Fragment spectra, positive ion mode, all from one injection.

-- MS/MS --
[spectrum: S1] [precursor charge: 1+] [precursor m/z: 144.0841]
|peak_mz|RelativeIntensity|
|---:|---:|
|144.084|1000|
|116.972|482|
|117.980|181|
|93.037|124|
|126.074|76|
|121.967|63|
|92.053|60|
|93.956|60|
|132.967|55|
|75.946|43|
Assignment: Precursor loses H2O to 126.074. No confident formula. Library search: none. It comes off at 380 s.

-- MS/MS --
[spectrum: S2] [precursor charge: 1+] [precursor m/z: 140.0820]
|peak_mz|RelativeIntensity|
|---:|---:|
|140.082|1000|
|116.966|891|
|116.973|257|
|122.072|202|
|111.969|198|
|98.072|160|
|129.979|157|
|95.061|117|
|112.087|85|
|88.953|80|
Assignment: C6H10N3O+; most likely C6H9N3O as [M+H]+. No structure assigned. It comes off at 380 s.

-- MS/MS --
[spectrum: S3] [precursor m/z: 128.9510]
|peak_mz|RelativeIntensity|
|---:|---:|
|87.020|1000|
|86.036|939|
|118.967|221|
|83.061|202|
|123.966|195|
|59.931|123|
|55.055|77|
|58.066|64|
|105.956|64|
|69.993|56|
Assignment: No confident formula. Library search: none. It comes off at 381 s.

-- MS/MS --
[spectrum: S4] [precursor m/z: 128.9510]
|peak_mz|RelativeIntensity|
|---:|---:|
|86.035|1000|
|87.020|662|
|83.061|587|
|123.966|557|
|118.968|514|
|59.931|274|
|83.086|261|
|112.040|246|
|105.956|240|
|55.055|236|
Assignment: No confident formula. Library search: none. It comes off at 415 s.

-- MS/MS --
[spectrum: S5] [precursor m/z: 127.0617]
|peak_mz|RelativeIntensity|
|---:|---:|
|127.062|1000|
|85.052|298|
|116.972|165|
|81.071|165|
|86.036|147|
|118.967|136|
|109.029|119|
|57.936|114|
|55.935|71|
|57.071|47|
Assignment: Tentative composition C4H7N4O+. It comes off at 417 s.

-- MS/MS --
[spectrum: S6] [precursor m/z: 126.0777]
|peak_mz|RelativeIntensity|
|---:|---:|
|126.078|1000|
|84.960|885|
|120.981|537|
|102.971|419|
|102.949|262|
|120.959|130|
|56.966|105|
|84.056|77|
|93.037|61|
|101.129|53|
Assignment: Tentative composition C4H8N5+. Some main peaks are unassigned, so the spectrum may be mixed. It comes off at 417 s.

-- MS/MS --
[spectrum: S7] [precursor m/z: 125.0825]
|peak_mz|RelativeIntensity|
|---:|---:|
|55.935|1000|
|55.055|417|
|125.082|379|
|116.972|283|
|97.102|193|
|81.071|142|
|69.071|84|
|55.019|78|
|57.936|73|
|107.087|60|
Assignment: Low-mass fragments fit 81.071 C6H9+, 69.071 C5H9+. No confident formula. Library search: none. It comes off at 417 s.

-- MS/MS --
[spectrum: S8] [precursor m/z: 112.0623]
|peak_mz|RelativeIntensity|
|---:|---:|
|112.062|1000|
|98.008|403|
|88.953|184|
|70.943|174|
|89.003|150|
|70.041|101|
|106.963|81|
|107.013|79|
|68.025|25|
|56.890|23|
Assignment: Tentative composition C3H6N5+. It comes off at 420 s.

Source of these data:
MS platform: Q Exactive
Method: iterative inclusion list acquisition
Run type: pooled QC
Project: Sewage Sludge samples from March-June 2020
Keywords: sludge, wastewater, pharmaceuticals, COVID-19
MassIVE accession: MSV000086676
